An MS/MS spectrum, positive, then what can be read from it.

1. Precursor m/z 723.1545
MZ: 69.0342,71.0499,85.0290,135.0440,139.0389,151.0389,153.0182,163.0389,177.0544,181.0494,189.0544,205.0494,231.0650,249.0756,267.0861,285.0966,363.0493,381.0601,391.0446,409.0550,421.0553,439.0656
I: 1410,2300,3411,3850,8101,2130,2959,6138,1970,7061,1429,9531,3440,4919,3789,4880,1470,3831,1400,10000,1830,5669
label: C4H5O+,C4H7O+,C4H5O2+,C8H7O2+,C7H7O3+,C8H7O3+,C7H5O4+,C9H7O3+,C10H9O3+,C9H9O4+,C11H9O3+,C11H9O4+,C13H11O4+,C13H13O5+,C13H15O6+,C13H17O7+,C20H11O7+,C20H13O8+,C21H11O8+,C21H13O9+,C22H13O9+,C22H15O10+
Annotation: Likely formula C35H30O17 ([M+H]+, ion C35H31O17+). Energy setting: 27.5.
